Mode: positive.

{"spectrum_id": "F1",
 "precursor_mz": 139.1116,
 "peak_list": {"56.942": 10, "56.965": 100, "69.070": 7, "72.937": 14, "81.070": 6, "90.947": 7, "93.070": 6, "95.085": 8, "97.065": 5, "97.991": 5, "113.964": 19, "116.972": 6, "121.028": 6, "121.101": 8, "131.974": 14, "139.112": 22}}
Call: Composition C9H15O+; not identified further. Some main peaks are unassigned, so the spectrum may be mixed. tR 12.4 min.

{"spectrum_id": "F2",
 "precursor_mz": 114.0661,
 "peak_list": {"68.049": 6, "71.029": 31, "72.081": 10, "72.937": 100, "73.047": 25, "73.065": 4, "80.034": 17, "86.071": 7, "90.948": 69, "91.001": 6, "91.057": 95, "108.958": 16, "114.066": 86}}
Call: Best ion formula, uncertain: C4H8N3O+. The call may need more than this one scan. Some main peaks are unassigned, so the spectrum may be mixed. tR 12.2 min.

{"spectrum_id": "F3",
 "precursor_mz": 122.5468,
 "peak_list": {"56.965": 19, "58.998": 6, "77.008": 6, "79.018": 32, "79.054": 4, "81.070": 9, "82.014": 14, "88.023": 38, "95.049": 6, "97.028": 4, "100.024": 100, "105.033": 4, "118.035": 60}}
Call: Unassigned. tR 12.2 min.

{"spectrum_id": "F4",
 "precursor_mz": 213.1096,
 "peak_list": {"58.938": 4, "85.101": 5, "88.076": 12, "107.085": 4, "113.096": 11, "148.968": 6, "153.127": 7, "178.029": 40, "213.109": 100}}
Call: Fragments with one fitting formula: 113.096 C7H13O+, 107.085 C8H11+, 88.076 C4H10NO+, 85.101 C6H13+. tR 12.5 min.

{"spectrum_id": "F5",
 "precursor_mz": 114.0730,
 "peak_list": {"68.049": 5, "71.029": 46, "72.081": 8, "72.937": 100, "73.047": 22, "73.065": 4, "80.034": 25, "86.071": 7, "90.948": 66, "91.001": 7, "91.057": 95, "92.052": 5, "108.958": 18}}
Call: No confident match or formula. tR 12.2 min.

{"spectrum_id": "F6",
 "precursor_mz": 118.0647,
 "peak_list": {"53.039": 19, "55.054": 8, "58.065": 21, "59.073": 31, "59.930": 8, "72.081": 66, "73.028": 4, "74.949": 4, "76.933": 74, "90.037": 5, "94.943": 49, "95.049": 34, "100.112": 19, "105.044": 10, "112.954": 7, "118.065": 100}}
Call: Composition C8H8N+; not identified further. tR 12.3 min.

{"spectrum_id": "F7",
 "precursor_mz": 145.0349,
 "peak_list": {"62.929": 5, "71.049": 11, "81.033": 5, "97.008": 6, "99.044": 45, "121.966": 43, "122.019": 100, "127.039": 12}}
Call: Fragments with one fitting formula: 99.044 C5H7O2+, 71.049 C4H7O+. tR 12.4 min.

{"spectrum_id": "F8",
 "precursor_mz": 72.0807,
 "peak_list": {"55.054": [62, "C4H7+"], "56.050": [2, "C3H6N+"], "57.058": 22, "72.081": [100, "precursor"]}}
Call: Likely formula C4H9N ([M+H]+, ion C4H10N+). Estimated probability 0.92. tR 12.3 min.
Ranked candidates: 0.38 Pyrrolidine, C1CCNC1 as [M+H]+; 0.05 1-amino-2-methylpropan-2-ol, CC(C)(O)CN as [M+H-H2O]+; 0.57 not listed

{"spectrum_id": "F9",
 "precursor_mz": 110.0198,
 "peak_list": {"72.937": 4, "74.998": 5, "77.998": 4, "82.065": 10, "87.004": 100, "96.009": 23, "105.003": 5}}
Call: Probably not a sample metabolite as such: magnesium adduct ion, MgC2H4N3O+. Estimated probability 0.92. tR 12.4 min.

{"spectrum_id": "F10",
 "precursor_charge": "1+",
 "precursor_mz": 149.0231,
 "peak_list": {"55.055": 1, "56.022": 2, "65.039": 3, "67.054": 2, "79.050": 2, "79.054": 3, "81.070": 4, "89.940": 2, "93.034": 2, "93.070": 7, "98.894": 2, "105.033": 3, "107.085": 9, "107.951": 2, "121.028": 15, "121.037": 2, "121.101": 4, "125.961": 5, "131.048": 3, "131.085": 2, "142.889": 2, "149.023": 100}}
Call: Composition C8H5O3+; not identified further. This scan alone may not settle the call. tR 12.3 min.

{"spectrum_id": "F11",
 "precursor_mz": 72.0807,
 "peak_list": {"55.055": [60, "C4H7+"], "57.058": 23, "72.081": [100, "precursor"]}}
Call: Likely formula C4H9N ([M+H]+, ion C4H10N+). Estimated probability 0.92. tR 12.2 min.
Ranked candidates: 0.38 Pyrrolidine, C1CCNC1 as [M+H]+; 0.05 1-amino-2-methylpropan-2-ol, CC(C)(O)CN as [M+H-H2O]+; 0.57 not listed

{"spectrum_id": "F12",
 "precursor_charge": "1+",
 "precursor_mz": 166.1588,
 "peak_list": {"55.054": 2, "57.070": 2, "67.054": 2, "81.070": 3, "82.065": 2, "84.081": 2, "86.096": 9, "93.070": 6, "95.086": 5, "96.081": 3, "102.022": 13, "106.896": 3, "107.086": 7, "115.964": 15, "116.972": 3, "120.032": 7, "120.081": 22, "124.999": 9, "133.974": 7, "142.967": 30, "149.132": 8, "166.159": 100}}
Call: Best ion formula, uncertain: C11H20N+. tR 12.3 min.

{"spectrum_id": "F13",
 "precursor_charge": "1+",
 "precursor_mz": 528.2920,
 "peak_list": {"85.101": [4, "C6H13+"], "95.086": [7, "C7H11+"], "113.096": [12, "C7H13O+"], "121.101": [6, "C9H13+"], "139.112": [9, "C9H15O+"], "165.127": [9, "C11H17O+"], "183.137": [5, "C11H19O2+"], "184.073": [9, "C5H15NO4P+"], "203.127": [11, "C10H19O4+"], "277.215": [27, "C18H29O2+"], "295.226": [22, "C18H31O3+"], "333.242": [4, "C21H33O3+"], "351.253": [14, "C21H35O4+"], "369.263": [18, "C21H37O5+"], "387.273": [100, "C21H39O6+"], "528.293": [9, "precursor"]}}
Call: Best ion formula, uncertain: C23H47NO10P+. Estimated probability 0.54. tR 12.2 min.

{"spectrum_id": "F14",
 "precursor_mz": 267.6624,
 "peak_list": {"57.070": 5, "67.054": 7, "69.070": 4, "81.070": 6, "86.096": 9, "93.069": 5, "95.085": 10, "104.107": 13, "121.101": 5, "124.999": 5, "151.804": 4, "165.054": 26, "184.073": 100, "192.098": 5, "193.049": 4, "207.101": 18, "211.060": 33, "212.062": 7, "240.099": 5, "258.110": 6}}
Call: Fragments with one fitting formula: 67.054 C5H7+, 57.070 C4H9+. tR 12.3 min.

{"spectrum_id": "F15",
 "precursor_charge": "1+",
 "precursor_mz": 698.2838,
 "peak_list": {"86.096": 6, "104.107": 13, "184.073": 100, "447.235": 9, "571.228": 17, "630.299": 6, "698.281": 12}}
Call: Fragments with one fitting formula: 104.107 C5H14NO+, 86.096 C5H12N+. tR 12.1 min.

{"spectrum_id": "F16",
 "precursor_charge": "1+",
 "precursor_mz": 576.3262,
 "peak_list": {"86.096": [12, "C5H12N+"], "104.107": [85, "C5H14NO+"], "184.073": 4, "393.260": [32, "C21H38NaO5+"], "517.253": [100, "C23H43NaO9P+"], "576.327": [27, "precursor"]}}
Call: Likely formula C26H52NO9P ([M+Na]+, ion C26H52NNaO9P+). Likely class: Glycerophospholipids. Estimated probability 0.98. tR 12.4 min.
Ranked candidates for C26H52NO9P [M+Na]+: 0.06 CC(=O)OC(COCCCCCCCCCCCCCCCC(=O)O)COP(=O)([O-])OCC[N+](C)(C)C; 0.94 not listed

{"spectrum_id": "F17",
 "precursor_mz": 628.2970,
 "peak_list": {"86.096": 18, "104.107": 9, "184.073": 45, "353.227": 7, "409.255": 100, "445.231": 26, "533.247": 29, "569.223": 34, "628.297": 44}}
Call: Precursor loses C3H9N to 569.223. Fragments with one fitting formula: 104.107 C5H14NO+, 86.096 C5H12N+. tR 12.1 min.

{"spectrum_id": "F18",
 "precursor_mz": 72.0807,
 "peak_list": {"55.055": [63, "C4H7+"], "57.058": 21, "72.081": [100, "precursor"]}}
Call: Composition C4H10N+; not identified further. Estimated probability 1.00. tR 12.4 min.

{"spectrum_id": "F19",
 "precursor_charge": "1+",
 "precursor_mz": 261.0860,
 "peak_list": {"64.974": 5, "74.106": 5, "101.138": 5, "113.118": 5, "141.052": [58, "C5H10NaO3+"], "203.128": [20, "C10H19O4+"], "217.140": 5, "225.109": [92, "C10H18NaO4+"], "228.883": 6, "261.087": [100, "precursor"]}}
Call: Best ion formula, uncertain: C10H19ClNaO4+. Estimated probability 0.70. tR 12.3 min.

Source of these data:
Species: Homo sapiens
Material: serum
Method: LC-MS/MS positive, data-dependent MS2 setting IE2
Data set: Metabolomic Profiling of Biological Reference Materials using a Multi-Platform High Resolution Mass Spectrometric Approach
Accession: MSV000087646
